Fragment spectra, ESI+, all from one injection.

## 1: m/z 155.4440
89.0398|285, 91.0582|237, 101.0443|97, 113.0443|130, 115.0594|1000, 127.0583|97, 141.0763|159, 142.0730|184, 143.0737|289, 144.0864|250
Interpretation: Formula: undetermined. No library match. RT 440 s.

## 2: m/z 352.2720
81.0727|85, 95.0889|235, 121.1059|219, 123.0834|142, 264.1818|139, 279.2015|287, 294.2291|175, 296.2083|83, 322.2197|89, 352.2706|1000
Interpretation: Tentative composition C17H38NO6+. This spectrum alone may not be enough to confirm it. RT 460 s.

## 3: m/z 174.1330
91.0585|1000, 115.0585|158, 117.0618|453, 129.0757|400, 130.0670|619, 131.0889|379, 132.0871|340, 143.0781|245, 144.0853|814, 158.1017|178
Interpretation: Losses from the precursor: C2H7N to 129.0757, C3H9N to 115.0585. Formula: undetermined. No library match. RT 431 s.

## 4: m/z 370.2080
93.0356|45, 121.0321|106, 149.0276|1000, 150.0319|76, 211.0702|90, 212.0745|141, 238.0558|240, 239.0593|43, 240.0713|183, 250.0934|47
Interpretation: Tentative formulas, best first: C19H32NO4S+, score 0.51. The first would be C19H31NO4S as [M+H]+. Under C19H32NO4S+: fragments: 240.0713 C11H14NO3S+, 212.0745 C10H14NO2S+, 149.0276 C5H9O3S+, 121.0321 C4H9O2S+. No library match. RT 431 s.

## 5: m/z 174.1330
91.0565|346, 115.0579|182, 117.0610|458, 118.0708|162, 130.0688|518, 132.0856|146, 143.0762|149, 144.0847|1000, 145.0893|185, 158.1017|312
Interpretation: Tentative composition C9H20NS+. This spectrum alone may not be enough to confirm it. RT 441 s.
Fragment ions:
- 115.0579 C6H11S+
- 130.0688 C6H12NS+
- 132.0856 C6H14NS+
- 144.0847 C7H14NS+
- 158.1017 C8H16NS+

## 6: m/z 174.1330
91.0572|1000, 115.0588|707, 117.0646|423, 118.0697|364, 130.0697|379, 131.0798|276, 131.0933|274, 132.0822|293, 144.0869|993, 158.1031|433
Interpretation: Losses from the precursor: C4H8 to 118.0697, C3H9N to 115.0588. Formula: undetermined. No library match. RT 430 s.

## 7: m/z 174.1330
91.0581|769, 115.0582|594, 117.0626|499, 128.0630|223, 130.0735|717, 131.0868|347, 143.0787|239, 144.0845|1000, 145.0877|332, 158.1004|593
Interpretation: Losses from the precursor: C3H9N to 115.0582. Formula: undetermined. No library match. RT 430 s.

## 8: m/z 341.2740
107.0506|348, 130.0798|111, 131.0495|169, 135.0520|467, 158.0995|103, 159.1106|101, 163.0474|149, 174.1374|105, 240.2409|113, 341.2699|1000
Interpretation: Fragments with one fitting formula: 107.0506 C7H7O+. Formula: undetermined. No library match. RT 460 s.

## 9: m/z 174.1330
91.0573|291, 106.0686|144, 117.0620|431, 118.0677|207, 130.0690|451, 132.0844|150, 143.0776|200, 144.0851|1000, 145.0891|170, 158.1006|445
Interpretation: Losses from the precursor: C5H8 to 106.0686. Tentative formulas, best first: C9H20NS+, score 0.45. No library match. RT 439 s.

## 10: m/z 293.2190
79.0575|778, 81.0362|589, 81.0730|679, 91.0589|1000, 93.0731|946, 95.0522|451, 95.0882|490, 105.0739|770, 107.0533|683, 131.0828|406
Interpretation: Fragments with one fitting formula: 131.0828 C5H11N2O2+. Formula: undetermined. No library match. RT 434 s.

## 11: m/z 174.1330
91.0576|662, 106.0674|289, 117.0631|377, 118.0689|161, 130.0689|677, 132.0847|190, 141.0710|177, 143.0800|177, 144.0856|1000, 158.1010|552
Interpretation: Losses from the precursor: C3H6 to 132.0847. Tentative formulas, best first: C9H20NS+, score 0.45. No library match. RT 444 s.

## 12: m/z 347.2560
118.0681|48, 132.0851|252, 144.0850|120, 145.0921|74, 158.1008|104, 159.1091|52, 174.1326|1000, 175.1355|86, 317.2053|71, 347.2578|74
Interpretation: The ion at 174.1326 would be the monomer if this is a proton-bound dimer. Tentative formulas, best first: C21H35N2S+, score 0.13. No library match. RT 441 s.

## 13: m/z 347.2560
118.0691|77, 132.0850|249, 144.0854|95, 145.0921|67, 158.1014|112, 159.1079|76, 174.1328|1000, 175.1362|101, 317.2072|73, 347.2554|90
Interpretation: The ion at 174.1328 would be the monomer if this is a proton-bound dimer. Tentative formulas, best first: C21H35N2S+, score 0.09. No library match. RT 439 s.

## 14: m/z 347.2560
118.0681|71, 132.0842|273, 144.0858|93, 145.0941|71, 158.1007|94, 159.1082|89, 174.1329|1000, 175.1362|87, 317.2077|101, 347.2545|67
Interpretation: The ion at 174.1329 would be the monomer if this is a proton-bound dimer. Tentative formulas, best first: C21H35N2S+, score 0.10. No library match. RT 441 s.

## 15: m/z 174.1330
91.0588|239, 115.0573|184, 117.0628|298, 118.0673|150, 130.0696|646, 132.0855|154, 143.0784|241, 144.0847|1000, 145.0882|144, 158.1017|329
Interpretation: Losses from the precursor: C3H6 to 132.0855. Tentative formulas, best first: C9H20NS+, score 0.45. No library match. RT 440 s.

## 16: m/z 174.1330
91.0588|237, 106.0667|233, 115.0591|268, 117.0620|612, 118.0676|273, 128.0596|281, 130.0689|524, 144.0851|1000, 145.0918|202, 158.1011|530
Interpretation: Losses from the precursor: C3H9N to 115.0591. Tentative formulas, best first: C9H20NS+, score 0.52. The first would be C9H19NS as [M+H]+. Under C9H20NS+: main product ions: 158.1011 C8H16NS+, 144.0851 C7H14NS+, 130.0689 C6H12NS+, 115.0591 C6H11S+, 91.0588 C4H11S+. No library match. RT 442 s.

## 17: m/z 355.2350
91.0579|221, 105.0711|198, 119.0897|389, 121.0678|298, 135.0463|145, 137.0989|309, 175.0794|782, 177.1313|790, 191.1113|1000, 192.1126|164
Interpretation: Fragments with one fitting formula: 105.0711 C8H9+. Formula: undetermined. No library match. RT 448 s.

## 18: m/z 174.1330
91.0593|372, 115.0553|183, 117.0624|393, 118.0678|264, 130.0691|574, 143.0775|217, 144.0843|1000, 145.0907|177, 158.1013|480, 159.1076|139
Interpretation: Formula: undetermined. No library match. RT 427 s.

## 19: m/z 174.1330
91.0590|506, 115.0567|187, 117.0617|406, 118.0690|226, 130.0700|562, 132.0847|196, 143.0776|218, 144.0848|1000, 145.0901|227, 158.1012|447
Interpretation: Losses from the precursor: C3H6 to 132.0847, C4H8 to 118.0690. Tentative formulas, best first: C9H20NS+, score 0.46. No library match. RT 440 s.

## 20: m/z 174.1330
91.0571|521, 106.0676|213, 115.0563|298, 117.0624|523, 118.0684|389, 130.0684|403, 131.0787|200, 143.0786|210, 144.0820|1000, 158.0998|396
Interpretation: Formula: undetermined. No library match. RT 442 s.

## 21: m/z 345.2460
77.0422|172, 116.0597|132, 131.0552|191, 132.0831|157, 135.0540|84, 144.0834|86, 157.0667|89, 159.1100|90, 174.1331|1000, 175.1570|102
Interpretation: Formula: undetermined. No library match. RT 451 s.

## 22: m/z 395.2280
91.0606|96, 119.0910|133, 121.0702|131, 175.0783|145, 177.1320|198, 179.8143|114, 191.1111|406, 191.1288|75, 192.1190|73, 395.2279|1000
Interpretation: Formula: undetermined. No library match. RT 447 s.

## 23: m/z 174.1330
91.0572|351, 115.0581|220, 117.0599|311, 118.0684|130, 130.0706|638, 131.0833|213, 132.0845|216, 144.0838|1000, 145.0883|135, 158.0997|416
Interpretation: Losses from the precursor: C3H6 to 132.0845, C3H9N to 115.0581. Formula: undetermined. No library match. RT 428 s.

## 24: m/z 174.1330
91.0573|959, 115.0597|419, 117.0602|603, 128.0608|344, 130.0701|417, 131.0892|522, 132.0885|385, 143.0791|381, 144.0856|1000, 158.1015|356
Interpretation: Losses from the precursor: C3H9N to 115.0597. Formula: undetermined. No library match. RT 432 s.

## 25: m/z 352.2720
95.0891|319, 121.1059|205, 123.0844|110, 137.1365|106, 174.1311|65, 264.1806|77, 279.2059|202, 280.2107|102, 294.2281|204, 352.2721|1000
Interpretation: Tentative composition C17H38NO6+. This spectrum alone may not be enough to confirm it. RT 459 s.

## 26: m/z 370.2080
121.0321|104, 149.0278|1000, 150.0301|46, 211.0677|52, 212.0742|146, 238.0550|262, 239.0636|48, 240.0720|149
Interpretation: Tentative formulas, best first: C19H32NO4S+, score 0.18. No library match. RT 433 s.

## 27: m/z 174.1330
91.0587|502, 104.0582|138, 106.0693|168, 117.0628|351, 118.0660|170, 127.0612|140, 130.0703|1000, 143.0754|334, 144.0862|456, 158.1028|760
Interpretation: Losses from the precursor: C5H8 to 106.0693. Formula: undetermined. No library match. RT 446 s.

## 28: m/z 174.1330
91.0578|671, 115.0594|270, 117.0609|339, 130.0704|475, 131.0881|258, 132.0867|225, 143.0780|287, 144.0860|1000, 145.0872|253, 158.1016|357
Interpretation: Losses from the precursor: C3H6 to 132.0867, C3H9N to 115.0594. Formula: undetermined. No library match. RT 429 s.

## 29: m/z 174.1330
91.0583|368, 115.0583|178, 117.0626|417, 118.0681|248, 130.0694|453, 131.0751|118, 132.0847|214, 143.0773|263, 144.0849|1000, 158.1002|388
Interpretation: Losses from the precursor: C3H6 to 132.0847, C3H9N to 115.0583. Formula: undetermined. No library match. RT 436 s.

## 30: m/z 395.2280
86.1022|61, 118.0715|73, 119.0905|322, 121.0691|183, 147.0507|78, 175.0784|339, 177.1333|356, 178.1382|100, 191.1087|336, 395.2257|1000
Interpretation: Formula: undetermined. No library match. RT 448 s.

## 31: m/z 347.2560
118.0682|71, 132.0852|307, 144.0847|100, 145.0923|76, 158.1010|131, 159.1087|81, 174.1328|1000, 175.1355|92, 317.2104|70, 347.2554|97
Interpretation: The ion at 174.1328 would be the monomer if this is a proton-bound dimer. Tentative formulas, best first: C21H35N2S+, score 0.10. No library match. RT 426 s.

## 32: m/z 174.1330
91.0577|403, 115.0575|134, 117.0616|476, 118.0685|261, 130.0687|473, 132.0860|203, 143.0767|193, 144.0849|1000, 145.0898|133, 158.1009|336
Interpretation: Losses from the precursor: C3H6 to 132.0860. Tentative formulas, best first: C9H20NS+, score 0.49. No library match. RT 437 s.

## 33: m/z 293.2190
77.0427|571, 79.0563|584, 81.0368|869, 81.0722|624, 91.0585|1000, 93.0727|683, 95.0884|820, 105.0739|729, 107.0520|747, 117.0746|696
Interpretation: Formula: undetermined. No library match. RT 436 s.

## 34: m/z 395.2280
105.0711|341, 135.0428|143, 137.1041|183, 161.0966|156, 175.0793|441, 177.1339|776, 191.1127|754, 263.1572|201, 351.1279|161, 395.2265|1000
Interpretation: Fragments with one fitting formula: 105.0711 C8H9+. Formula: undetermined. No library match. RT 448 s.

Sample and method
Sample origin: Gaeumannomyces graminis
Mass spectrometer: Xevo G2 Q-Tof
Study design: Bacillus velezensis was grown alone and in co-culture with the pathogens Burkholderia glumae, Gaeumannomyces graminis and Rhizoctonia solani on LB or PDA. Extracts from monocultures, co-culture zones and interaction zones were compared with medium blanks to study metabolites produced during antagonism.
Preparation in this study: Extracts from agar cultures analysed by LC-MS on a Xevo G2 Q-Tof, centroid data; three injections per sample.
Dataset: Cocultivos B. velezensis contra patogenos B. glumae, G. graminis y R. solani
Keywords: coculture
Accession: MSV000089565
